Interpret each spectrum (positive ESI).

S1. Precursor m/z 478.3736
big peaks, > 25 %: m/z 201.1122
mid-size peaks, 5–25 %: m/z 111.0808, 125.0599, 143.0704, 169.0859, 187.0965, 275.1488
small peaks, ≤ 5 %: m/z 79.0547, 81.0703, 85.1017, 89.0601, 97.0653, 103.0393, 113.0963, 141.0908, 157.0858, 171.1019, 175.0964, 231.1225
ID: Formula candidates: C25H52NO7+, score 0.83. If right, neutral C25H48O7, [M+NH4]+. Assuming C25H52NO7+: peaks explained: 201.1122 C10H17O4+, 187.0965 C9H15O4+, 169.0859 C9H13O3+, 143.0704 C7H11O3+, 125.0599 C7H9O2+, 111.0808 C7H11O+. RT = 11.2 min

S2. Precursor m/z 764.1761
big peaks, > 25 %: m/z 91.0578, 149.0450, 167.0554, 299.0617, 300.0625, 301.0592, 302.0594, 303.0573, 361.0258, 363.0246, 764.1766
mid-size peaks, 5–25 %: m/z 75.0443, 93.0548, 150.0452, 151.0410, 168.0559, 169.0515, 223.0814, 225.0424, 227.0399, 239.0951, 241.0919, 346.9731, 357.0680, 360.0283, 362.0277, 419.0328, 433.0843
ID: By mass alone: 169.0515 C9H5N4+, 149.0450 C5H9O5+, 93.0548 C3H9O3+, 75.0443 C3H7O2+. RT = 12.7 min

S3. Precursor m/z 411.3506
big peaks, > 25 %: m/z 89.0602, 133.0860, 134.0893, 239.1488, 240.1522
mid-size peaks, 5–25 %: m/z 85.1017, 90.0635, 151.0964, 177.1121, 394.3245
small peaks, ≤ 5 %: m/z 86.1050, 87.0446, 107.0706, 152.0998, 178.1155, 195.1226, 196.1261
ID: Tentatively 2-[2-[2-[2-(2-undecoxyethoxy)ethoxy]ethoxy]ethoxy]ethanol, CCCCCCCCCCCOCCOCCOCCOCCOCCO or a related isomer (C21H44O6, [M+NH4]+). Class: Organooxygen compounds. What was isolated is the M+1 isotope of that ion. RT = 10.6 min

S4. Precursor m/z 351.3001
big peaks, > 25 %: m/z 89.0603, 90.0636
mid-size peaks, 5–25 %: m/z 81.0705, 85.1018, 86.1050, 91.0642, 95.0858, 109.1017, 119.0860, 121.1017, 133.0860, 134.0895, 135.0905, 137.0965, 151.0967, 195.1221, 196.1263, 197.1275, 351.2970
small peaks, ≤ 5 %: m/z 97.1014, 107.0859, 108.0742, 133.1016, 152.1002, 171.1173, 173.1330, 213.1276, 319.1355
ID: By mass alone: 137.0965 C9H13O+, 133.0860 C6H13O3+, 121.1017 C9H13+, 119.0860 C9H11+, 109.1017 C8H13+, 95.0858 C7H11+, 89.0603 C4H9O2+, 85.1018 C6H13+, 81.0705 C6H9+. RT = 10.7 min

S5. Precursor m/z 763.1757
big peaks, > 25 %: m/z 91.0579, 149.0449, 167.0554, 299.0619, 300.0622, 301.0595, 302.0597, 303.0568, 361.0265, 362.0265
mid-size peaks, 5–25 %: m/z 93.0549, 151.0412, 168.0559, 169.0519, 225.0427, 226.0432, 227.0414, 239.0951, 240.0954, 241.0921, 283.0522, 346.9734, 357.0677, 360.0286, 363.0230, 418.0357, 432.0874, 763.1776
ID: By mass alone: 149.0449 C5H9O5+, 93.0549 C3H9O3+. RT = 12.7 min

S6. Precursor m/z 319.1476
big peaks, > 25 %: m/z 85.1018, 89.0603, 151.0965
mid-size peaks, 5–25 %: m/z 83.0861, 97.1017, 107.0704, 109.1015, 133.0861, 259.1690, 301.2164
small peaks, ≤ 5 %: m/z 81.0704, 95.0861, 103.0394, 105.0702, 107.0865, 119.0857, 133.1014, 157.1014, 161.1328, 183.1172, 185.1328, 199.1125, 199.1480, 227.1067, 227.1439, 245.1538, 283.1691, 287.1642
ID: By mass alone: 133.0861 C6H13O3+, 109.1015 C8H13+, 107.0704 C4H11O3+, 97.1017 C7H13+, 89.0603 C4H9O2+, 85.1018 C6H13+, 83.0861 C6H11+. RT = 10.6 min

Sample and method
Source given for the study: environmental samples
Mass spectrometer: Q Exactive
Preparation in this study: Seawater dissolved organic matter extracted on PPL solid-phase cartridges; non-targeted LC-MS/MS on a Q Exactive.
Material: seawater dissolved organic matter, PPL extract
Extract: PPL solid-phase extraction
Setting: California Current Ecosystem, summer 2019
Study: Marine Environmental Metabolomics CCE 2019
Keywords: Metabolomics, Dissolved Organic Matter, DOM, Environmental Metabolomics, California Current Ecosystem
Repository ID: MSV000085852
